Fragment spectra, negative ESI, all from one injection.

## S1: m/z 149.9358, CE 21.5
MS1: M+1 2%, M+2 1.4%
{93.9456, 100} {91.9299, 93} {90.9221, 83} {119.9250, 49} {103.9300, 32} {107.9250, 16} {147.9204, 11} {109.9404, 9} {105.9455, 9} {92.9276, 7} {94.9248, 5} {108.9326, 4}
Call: Likely inorganic or metal-containing ion. Confidence 0.80. Retention time: 2.6 min.

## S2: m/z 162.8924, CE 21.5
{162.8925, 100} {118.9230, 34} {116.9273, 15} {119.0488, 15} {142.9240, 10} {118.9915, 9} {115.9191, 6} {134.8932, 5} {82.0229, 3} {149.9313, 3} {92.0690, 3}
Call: Likely inorganic or metal-containing ion. Confidence 0.80. The spectrum may be mixed. Retention time: 2.6 min.

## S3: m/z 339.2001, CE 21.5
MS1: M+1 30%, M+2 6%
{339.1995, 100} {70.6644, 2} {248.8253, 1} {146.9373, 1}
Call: Ion formula probably C19H31O3S-. A better scan would help confirm this. Retention time: 2.6 min.

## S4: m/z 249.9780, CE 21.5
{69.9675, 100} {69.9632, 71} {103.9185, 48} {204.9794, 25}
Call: Likely inorganic or metal-containing ion. Confidence 0.80. The spectrum may be mixed. Retention time: 2.6 min.

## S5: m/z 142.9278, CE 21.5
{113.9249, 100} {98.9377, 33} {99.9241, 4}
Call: Likely inorganic or metal-containing ion. Confidence 0.80. Retention time: 2.6 min.

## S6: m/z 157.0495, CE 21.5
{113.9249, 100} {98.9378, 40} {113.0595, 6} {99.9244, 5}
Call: Likely inorganic or metal-containing ion. Confidence 0.80. The spectrum may be mixed. Retention time: 2.6 min.

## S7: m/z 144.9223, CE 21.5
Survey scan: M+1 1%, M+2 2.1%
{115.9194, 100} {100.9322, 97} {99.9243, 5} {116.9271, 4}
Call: Likely inorganic or metal-containing ion. Confidence 0.80. Retention time: 2.6 min.

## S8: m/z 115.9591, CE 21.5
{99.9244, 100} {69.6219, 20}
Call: Likely inorganic or metal-containing ion. A better scan would help confirm this. Confidence 0.78. The spectrum may be mixed. Retention time: 2.6 min.

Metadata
Source: Solanum lycopersicum
Acquired on: Thermo Q Exactive Plus Orbitrap
Study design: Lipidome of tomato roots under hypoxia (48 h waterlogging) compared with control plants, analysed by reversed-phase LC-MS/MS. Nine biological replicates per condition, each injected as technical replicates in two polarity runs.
Strain: Moneymaker
Treatment: control (no waterlogging)
Material: roots
Extract: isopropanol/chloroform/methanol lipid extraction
Method: C30 reversed phase, negative mode
Title: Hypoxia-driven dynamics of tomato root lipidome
